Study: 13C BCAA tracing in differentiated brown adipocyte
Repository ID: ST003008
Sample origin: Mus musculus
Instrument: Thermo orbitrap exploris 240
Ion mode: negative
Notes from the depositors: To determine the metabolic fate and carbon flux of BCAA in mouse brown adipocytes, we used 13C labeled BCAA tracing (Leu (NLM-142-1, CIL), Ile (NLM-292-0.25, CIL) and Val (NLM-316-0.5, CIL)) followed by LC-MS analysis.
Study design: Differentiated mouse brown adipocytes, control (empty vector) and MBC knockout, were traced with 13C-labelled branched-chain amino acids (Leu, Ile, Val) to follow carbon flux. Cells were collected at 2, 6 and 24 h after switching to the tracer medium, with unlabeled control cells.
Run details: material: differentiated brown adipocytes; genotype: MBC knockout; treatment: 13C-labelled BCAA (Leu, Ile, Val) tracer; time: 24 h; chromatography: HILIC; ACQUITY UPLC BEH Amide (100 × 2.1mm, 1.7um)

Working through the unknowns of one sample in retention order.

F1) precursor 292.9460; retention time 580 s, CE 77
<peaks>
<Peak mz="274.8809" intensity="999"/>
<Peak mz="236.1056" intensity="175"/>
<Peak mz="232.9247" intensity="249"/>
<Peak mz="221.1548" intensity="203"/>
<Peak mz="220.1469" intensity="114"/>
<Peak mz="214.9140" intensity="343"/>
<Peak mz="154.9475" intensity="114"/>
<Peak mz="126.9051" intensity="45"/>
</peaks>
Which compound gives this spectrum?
Likely inorganic or metal-containing ion. Confidence 0.80. The spectrum may be mixed.

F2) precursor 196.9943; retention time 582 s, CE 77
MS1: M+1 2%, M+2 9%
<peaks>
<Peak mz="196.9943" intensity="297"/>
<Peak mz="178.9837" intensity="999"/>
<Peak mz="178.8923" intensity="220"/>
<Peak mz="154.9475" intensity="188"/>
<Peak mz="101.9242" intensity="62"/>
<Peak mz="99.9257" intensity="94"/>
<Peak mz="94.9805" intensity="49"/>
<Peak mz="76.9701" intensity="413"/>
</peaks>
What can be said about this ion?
Likely inorganic or metal-containing ion. Confidence 0.80.

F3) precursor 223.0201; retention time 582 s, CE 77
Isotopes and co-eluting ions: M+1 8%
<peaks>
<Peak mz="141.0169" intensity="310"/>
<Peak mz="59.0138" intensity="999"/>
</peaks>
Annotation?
Likely salt cluster ion: C6H9O6Na2-. A better scan would help confirm this. Confidence 0.95.

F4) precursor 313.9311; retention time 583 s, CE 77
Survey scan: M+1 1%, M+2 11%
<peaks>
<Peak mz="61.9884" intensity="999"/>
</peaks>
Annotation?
Likely inorganic or metal-containing ion. Confidence 0.80.

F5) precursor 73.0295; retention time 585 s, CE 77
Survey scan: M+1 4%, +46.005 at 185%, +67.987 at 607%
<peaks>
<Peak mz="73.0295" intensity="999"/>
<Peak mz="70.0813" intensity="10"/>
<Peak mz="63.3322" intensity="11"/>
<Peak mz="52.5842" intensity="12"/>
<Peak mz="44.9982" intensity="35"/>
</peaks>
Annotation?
The ion is C3H5O2-. Confidence 0.99.
Candidates, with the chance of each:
- propionate, CCC(=O)O as [M-H]-, p=0.10
- Hydroxyacetone, CC(=O)CO as [M-H]-, p=0.05
- Methyl acetate, COC(C)=O as [M-H]-, p=0.03
- Glycerol, OCC(O)CO as [M-H-H2O]-, p=0.03
- not listed, p=0.79
Fragment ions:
- 44.9982 CHO2-
- 73.0295 C3H5O2- precursor

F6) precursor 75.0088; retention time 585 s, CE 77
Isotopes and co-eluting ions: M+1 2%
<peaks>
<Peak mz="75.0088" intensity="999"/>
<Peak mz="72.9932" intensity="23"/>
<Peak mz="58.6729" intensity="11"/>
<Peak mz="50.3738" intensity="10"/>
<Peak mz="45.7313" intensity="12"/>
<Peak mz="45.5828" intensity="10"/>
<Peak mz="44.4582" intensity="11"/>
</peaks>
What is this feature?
The ion is C2H3O3-. A better scan would help confirm this.

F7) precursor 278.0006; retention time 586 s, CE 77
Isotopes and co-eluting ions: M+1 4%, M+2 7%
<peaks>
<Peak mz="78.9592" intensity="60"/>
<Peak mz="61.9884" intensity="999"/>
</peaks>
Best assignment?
Candidate ion formulas, none certain: C7H9N3O5PS-, score 0.63. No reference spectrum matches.

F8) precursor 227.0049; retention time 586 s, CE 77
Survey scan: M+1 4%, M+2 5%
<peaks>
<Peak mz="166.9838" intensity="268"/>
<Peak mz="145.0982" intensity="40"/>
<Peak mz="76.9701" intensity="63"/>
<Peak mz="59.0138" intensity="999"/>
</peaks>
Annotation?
Mass differences fit C2H4O2 to 166.9838. Candidate ion formulas, none certain: C8H8N2O2PS-, score 0.21. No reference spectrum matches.
